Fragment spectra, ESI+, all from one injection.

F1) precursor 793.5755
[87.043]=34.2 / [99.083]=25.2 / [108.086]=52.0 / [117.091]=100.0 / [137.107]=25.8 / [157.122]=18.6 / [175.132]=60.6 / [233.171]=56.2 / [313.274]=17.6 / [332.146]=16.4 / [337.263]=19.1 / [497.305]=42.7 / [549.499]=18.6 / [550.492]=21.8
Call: Fragments with one fitting formula: 87.043 C4H7O2+. Retention time: 9.9 min.

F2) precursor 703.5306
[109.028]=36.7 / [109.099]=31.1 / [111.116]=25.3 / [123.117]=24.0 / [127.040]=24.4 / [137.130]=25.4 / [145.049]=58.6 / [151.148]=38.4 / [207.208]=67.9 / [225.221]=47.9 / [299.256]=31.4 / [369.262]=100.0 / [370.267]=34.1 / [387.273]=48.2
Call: Likely formula C39H74O10 ([M+H]+, ion C39H75O10+). Retention time: 10.0 min.
Assigned peaks: 109.028 C6H5O2+; 109.099 C8H13+; 111.116 C8H15+; 123.117 C9H15+; 127.040 C6H7O3+; 145.049 C6H9O4+; 151.148 C11H19+; 225.221 C15H29O+; 299.256 C18H35O3+; 387.273 C21H39O6+

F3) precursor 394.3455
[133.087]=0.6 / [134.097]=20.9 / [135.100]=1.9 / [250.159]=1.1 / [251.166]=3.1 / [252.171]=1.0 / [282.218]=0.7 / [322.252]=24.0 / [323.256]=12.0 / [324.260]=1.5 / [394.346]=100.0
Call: [M+H]+ of C28H43N; best candidate, uncertain: DODPA, CC(C)(C)CC(C)(C)c1ccc(Nc2ccc(C(C)(C)CC(C)(C)C)cc2)cc1. Retention time: 10.1 min.
Candidates for C28H43N [M+H]+, with the chance of each: DODPA, CC(C)(C)CC(C)(C)c1ccc(Nc2ccc(C(C)(C)CC(C)(C)C)cc2)cc1, p=69%; CCCCCC(C)(C)c1ccc(Nc2ccc(C(C)(C)CCCCC)cc2)cc1, p=12%; CCC(C)(C)C(C)(C)c1ccc(Nc2ccc(C(C)(C)C(C)(C)CC)cc2)cc1, p=4%; none of these, p=15%
Assigned peaks: 134.097 C9H12N+; 322.252 C23H32N+ loss of C5H12; 394.346 C28H44N+ precursor

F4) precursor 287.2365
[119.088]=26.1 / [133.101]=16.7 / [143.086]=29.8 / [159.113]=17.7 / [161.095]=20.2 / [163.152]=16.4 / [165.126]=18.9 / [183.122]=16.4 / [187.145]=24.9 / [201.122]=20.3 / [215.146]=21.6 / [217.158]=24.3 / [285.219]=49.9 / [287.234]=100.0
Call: Ion formula probably C20H31O+. Retention time: 10.2 min.

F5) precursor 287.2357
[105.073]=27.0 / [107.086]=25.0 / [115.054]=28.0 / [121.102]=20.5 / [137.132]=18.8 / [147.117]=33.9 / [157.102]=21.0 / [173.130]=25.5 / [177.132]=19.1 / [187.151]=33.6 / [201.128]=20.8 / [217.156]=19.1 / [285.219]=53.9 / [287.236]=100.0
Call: Ion formula probably C20H31O+. Retention time: 10.2 min.

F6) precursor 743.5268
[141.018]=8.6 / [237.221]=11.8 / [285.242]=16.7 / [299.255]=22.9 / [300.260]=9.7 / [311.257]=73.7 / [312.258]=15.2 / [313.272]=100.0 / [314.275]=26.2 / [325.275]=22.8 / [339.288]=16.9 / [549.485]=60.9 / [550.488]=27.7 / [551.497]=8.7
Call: No confident match or formula. Retention time: 10.2 min.

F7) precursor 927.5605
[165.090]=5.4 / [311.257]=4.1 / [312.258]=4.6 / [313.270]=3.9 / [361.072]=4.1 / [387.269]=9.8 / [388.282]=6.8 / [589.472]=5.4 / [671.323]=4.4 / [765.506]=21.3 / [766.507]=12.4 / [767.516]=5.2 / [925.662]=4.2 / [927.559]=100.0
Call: Neutral losses: C6H10O5 to 765.506. Retention time: 10.3 min.

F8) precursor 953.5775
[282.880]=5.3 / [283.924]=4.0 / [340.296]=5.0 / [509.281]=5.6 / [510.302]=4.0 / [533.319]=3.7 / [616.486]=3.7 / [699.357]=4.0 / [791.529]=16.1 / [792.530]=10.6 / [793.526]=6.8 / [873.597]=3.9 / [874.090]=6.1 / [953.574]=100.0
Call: Neutral losses: C6H10O5 to 791.529. Retention time: 10.3 min.

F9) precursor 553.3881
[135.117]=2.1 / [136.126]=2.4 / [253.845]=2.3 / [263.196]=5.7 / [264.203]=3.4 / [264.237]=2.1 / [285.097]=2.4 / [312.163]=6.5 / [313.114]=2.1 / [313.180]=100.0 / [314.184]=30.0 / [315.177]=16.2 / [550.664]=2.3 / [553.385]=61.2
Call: Ion formula probably C30H58NaO5S+. Retention time: 10.3 min.
Candidates for C30H58O5S [M+Na]+, with the chance of each: Didodecyl 3,3'-sulphinylbispropionate, CCCCCCCCCCCCOC(=O)CC[S+]([O-])CCC(=O)OCCCCCCCCCCCC, p=37%; none of these, p=63%
Assigned peaks: 263.196 C15H28NaO2+; 553.385 C30H58NaO5S+ precursor

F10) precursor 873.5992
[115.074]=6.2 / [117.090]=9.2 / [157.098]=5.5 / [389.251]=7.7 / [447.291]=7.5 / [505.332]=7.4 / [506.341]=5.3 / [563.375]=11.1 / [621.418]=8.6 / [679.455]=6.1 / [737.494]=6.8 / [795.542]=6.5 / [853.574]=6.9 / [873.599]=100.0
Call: No annotation. Retention time: 10.4 min.

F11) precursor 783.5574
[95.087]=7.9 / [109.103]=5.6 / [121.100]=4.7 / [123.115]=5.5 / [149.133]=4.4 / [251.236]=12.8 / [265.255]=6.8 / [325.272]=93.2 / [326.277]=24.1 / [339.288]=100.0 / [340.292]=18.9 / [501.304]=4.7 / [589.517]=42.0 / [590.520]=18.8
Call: Fragments with one fitting formula: 109.103 C8H13+, 95.087 C7H11+. Retention time: 10.5 min.

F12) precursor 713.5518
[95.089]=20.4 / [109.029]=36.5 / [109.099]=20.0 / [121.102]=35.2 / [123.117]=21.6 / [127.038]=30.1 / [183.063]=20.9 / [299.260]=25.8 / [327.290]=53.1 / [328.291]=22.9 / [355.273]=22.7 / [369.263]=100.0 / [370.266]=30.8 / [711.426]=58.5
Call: Ion formula probably C41H77O9+. Another ion of the same compound would help confirm this. Retention time: 10.6 min.
Assigned peaks: 109.029 C6H5O2+; 121.102 C9H13+; 123.117 C9H15+; 127.038 C6H7O3+; 183.063 C9H11O4+; 299.260 C18H35O3+; 327.290 C20H39O3+; 369.263 C21H37O5+

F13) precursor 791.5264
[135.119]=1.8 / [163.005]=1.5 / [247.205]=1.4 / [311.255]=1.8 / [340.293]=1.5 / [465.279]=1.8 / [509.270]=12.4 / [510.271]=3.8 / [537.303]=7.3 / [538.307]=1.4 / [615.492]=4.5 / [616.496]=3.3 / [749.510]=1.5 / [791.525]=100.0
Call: Neutral losses: C6H8O6 to 615.492. Retention time: 10.6 min.

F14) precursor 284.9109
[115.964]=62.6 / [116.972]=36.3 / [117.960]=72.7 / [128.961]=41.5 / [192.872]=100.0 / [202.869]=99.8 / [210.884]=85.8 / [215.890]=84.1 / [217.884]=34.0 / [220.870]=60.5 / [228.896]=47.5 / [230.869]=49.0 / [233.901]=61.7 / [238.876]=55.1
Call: Likely inorganic or metal-containing ion. Retention time: 11.1 min.

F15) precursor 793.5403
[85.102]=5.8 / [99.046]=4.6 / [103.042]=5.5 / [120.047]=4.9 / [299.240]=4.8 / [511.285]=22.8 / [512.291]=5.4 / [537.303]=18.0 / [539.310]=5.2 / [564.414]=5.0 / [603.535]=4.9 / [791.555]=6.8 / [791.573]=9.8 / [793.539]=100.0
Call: Ion formula probably C43H78NaO11+. This scan alone may not settle the call. Retention time: 11.1 min.

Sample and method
Source given for the study: environmental samples
MS platform: maXis
Preparation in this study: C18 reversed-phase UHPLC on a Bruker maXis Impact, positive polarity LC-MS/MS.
Material: bacterial isolate
Setting: cave
Title: Cave Bacteria Metabolic Profiling
